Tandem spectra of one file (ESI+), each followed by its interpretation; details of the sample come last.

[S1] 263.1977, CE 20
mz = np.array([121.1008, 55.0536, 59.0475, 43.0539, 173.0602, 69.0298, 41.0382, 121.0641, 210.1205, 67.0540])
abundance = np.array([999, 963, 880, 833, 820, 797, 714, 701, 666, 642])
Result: Best ion formula, uncertain: C17H27O2+. The spectrum may be mixed. RT = 10.9 min

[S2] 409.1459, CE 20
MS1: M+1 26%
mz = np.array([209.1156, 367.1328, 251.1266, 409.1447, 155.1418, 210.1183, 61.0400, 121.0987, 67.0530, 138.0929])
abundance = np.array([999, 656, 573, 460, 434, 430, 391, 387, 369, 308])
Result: Best ion formula, uncertain: C20H25O9+. Another ion of the same compound would help confirm this. Some main peaks are unassigned, so the spectrum may be mixed. RT = 10.9 min

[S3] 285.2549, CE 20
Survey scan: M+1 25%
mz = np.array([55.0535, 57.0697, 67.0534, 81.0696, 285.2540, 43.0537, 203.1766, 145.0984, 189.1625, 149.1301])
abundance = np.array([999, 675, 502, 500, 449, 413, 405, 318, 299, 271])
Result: Best ion formula, uncertain: C21H33+. Estimated probability 0.56. RT = 11.2 min.
Fragment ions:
  285.2540 = precursor
  189.1625 = C14H21+ (C7H12 lost)
  81.0696 = C6H9+
  67.0534 = C5H7+
  57.0697 = C4H9+
  55.0535 = C4H7+
  43.0537 = C3H7+

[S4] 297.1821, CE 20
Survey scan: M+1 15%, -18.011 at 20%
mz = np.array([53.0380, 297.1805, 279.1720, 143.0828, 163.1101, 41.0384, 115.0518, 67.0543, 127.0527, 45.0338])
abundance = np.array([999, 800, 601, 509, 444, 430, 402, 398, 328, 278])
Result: Mass differences fit H2O to 279.1720. Low-mass fragments fit 163.1101 C11H15O+, 67.0543 C5H7+, 53.0380 C4H5+, 41.0384 C3H5+. No confident formula. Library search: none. RT = 11.2 min

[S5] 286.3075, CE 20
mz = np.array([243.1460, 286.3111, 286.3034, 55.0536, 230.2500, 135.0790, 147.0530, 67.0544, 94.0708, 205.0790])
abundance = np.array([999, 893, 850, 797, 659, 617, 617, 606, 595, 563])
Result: Best ion formula, uncertain: C18H40NO+. A better scan would help confirm this. RT = 11.0 min

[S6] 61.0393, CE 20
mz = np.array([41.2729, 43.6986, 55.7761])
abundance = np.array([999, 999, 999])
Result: Best ion formula, uncertain: CH5N2O+. A better scan would help confirm this. Some main peaks are unassigned, so the spectrum may be mixed. RT = 11.0 min

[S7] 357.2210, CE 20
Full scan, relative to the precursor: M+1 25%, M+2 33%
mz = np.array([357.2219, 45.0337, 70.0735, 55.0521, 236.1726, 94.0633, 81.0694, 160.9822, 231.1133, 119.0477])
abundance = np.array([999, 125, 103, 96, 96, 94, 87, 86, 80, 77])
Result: Low-mass fragments fit 81.0694 C6H9+, 45.0337 C2H5O+. No confident formula. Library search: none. RT = 11.1 min

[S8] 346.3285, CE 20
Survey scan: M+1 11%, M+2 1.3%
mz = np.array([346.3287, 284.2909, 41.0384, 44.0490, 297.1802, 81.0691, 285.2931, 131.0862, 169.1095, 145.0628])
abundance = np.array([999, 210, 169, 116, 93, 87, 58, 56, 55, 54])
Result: Best ion formula, uncertain: C20H44NO3+. RT = 11.1 min

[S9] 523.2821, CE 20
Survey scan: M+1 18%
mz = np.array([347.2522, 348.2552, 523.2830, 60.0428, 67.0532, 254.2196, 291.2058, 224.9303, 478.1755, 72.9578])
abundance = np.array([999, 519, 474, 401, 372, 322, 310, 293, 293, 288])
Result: Best ion formula, uncertain: C26H44NaO9+. A better scan would help confirm this. RT = 10.9 min

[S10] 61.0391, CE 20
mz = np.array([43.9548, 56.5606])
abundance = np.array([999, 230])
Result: Best ion formula, uncertain: CH5N2O+. A better scan would help confirm this. Some main peaks are unassigned, so the spectrum may be mixed. RT = 11.1 min

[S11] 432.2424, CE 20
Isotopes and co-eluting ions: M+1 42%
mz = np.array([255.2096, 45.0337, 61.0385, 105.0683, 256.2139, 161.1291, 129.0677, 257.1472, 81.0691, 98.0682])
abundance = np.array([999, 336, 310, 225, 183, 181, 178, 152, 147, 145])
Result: Best ion formula, uncertain: C25H35O6+. What was isolated is the M+1 isotope of that ion. Estimated probability 0.88. RT = 11.0 min

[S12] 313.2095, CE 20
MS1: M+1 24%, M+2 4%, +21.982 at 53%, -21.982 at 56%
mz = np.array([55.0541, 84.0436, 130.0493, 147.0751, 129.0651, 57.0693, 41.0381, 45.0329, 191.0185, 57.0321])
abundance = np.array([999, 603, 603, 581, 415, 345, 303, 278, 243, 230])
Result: C16H29N2O4+; most likely C16H28N2O4 as [M+H]+. No structure assigned. Class: Carboxylic acids and derivatives. Estimated probability 0.75. RT = 11.0 min.
Fragment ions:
  147.0751 = C5H11N2O3+ (C11H18O lost)
  130.0493 = C5H8NO3+ (C11H21NO lost)
  129.0651 = C5H9N2O2+ (C11H20O2 lost)
  84.0436 = C4H6NO+
  57.0693 = C4H9+
  57.0321 = C3H5O+
  55.0541 = C4H7+
  45.0329 = C2H5O+
  41.0381 = C3H5+

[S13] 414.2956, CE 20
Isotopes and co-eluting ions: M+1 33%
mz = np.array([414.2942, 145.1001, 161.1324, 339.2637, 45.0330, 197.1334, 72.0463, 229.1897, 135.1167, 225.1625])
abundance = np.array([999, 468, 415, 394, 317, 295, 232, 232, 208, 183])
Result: Low-mass fragments fit 145.1001 C11H13+, 45.0330 C2H5O+. No confident formula. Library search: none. RT = 11.2 min

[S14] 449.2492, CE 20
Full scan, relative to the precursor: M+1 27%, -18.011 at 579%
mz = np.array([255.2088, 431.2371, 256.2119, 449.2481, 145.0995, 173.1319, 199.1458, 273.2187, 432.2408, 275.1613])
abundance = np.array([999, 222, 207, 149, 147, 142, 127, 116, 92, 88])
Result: Composition C25H37O7+; not identified further. A better scan would help confirm this. Estimated probability 0.91. RT = 10.9 min.
Fragment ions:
  449.2481 = precursor
  275.1613 = C17H23O3+ (C8H14O4 lost)
  273.2187 = C19H29O+ (C6H8O6 lost)
  255.2088 = C19H27+ (C6H10O7 lost)
  199.1458 = C15H19+
  173.1319 = C13H17+
  145.0995 = C11H13+

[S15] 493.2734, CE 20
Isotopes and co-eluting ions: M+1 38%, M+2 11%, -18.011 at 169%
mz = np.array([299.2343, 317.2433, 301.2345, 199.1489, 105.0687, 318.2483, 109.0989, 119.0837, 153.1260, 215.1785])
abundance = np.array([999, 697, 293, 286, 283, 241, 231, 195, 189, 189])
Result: Best ion formula, uncertain: C27H41O8+. A better scan would help confirm this. Some main peaks are unassigned, so the spectrum may be mixed. RT = 11.1 min

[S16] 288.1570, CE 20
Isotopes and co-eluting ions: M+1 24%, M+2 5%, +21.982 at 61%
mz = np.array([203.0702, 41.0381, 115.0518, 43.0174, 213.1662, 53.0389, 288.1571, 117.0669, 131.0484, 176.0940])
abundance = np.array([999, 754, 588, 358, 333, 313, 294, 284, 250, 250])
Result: Best ion formula, uncertain: C17H22NO3+. RT = 11.2 min

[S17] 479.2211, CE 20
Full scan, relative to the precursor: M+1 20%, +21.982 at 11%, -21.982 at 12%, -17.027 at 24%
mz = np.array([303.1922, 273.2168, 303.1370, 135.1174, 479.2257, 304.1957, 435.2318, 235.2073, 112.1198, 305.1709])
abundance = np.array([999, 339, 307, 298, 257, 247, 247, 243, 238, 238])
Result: Mass differences fit CO2 to 435.2318, C6H8O6 to 303.1922. No confident formula. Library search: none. RT = 11.0 min

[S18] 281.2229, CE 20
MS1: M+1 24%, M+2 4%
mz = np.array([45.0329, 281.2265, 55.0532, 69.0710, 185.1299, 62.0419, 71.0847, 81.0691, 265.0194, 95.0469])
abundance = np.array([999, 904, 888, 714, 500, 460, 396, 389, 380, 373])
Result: Low-mass fragments fit 81.0691 C6H9+, 71.0847 C5H11+, 45.0329 C2H5O+. No confident formula. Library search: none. RT = 11.0 min

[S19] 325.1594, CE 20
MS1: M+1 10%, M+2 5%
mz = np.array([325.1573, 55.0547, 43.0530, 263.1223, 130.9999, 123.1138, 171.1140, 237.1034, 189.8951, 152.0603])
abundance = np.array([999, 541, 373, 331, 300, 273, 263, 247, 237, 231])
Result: No confident formula. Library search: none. RT = 11.2 min

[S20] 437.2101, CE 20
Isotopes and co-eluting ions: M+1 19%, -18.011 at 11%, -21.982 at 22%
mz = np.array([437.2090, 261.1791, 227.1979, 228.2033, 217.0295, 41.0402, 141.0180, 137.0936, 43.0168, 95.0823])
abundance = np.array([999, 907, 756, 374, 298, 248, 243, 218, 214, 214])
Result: Best ion formula, uncertain: C21H34NaO8+. A better scan would help confirm this. RT = 11.2 min

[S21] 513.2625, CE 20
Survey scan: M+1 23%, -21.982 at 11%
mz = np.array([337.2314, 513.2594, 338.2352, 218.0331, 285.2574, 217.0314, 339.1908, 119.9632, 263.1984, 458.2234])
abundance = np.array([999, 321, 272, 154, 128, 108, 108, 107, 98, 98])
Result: Best ion formula, uncertain: C24H42NaO10+. Estimated probability 0.57. RT = 11.2 min.
Fragment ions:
  513.2594 = precursor
  337.2314 = C18H34NaO4+ (C6H8O6 lost)
  263.1984 = C17H27O2+

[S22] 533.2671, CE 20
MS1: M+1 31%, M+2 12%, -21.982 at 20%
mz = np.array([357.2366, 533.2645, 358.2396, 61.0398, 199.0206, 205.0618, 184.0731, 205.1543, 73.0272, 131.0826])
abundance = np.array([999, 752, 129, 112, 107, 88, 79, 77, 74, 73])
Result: Mass differences fit C6H8O6 to 357.2366. No confident formula. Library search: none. RT = 11.1 min

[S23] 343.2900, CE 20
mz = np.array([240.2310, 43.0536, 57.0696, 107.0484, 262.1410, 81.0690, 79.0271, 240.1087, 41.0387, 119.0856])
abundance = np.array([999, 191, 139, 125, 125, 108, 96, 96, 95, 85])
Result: Low-mass fragments fit 107.0484 C7H7O+, 81.0690 C6H9+, 57.0696 C4H9+, 43.0536 C3H7+, 41.0387 C3H5+. No confident formula. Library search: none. The spectrum may be mixed. RT = 11.1 min

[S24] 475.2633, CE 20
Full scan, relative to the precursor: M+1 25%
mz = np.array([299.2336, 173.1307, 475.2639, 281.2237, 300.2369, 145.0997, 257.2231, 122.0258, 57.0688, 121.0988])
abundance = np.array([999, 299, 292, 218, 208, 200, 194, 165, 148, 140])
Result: Best ion formula, uncertain: C27H39O7+. A better scan would help confirm this. Some main peaks are unassigned, so the spectrum may be mixed. RT = 11.0 min

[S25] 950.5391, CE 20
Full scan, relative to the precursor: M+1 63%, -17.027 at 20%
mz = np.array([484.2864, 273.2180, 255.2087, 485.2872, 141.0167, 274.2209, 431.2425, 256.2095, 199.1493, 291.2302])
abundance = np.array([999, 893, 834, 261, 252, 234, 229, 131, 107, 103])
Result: [2M+NH4]+ of C25H38O8; a weak lead is Androsterone glucuronide, CC12CCC3C(CCC4CC(OC5OC(C(=O)O)C(O)C(O)C5O)CCC43C)C1CCC2=O or something close to it. Another ion of the same compound would help confirm this. Estimated probability 0.56. RT = 10.9 min.
Fragment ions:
  484.2864 = C25H42NO8+
  431.2425 = C28H33NO3+•
  291.2302 = C19H31O2+
  255.2087 = C19H27+
  141.0167 = C6H5O4+

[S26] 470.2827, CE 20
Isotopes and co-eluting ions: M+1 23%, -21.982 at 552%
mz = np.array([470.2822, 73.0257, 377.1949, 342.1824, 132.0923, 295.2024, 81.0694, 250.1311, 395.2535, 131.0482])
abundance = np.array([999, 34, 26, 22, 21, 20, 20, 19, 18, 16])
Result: Composition C26H41NNaO5+; not identified further. Another ion of the same compound would help confirm this. RT = 11.3 min

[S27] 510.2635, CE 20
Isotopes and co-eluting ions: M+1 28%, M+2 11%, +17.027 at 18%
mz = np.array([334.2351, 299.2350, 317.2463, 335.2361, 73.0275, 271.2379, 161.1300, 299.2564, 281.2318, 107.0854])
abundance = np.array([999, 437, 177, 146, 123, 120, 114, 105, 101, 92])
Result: Best ion formula, uncertain: C26H40NO9+. A better scan would help confirm this. Estimated probability 0.79. RT = 11.1 min.
Fragment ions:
  334.2351 = C20H32NO3+ (C6H8O6 lost)
  317.2463 = C21H33O2+ (C5H7NO7 lost)
  299.2564 = C18H35O3+
  299.2350 = C21H31O+
  107.0854 = C8H11+
  73.0275 = C3H5O2+

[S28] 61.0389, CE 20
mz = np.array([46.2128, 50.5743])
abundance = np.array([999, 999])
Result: Best ion formula, uncertain: CH5N2O+. A better scan would help confirm this. Some main peaks are unassigned, so the spectrum may be mixed. RT = 11.1 min

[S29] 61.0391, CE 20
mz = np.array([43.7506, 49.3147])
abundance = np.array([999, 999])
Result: Best ion formula, uncertain: CH5N2O+. A better scan would help confirm this. RT = 11.0 min

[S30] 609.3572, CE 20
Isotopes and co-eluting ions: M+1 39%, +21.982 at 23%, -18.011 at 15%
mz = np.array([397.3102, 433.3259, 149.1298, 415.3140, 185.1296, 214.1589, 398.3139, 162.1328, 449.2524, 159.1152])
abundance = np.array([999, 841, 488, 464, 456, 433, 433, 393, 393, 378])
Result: Best ion formula, uncertain: C33H53O10+. Some main peaks are unassigned, so the spectrum may be mixed. RT = 11.1 min

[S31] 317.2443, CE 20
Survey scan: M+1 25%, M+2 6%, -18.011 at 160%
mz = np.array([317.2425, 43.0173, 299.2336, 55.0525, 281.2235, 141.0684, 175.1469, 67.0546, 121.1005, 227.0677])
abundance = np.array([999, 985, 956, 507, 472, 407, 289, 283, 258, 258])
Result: Mass differences fit H2O to 299.2336, 2 H2O to 281.2235. Low-mass fragments fit 121.1005 C9H13+, 43.0173 C2H3O+. No confident formula. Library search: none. RT = 11.0 min

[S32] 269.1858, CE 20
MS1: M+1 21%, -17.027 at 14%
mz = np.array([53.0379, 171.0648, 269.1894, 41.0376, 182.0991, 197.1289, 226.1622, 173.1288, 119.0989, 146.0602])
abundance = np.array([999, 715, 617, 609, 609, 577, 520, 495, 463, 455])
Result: Low-mass fragments fit 53.0379 C4H5+. No confident formula. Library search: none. RT = 11.0 min

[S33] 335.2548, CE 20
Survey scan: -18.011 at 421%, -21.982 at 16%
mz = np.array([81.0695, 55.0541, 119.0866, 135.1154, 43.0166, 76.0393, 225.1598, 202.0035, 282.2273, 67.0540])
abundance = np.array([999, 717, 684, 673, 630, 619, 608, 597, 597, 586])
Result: Low-mass fragments fit 135.1154 C10H15+, 81.0695 C6H9+, 76.0393 C2H6NO2+, 67.0540 C5H7+, 55.0541 C4H7+. No confident formula. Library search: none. RT = 11.1 min

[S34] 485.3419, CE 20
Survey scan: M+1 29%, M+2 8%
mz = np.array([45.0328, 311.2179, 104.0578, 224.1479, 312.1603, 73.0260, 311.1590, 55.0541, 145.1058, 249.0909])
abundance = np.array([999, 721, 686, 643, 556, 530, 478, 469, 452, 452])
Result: Low-mass fragments fit 55.0541 C4H7+, 45.0328 C2H5O+. No confident formula. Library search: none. RT = 11.1 min

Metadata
Organism or sample type: Homo sapiens
Acquired on: Bruker TIMS tof MS
Material: urine
Extract: FASP residue (concentrate)
Sample: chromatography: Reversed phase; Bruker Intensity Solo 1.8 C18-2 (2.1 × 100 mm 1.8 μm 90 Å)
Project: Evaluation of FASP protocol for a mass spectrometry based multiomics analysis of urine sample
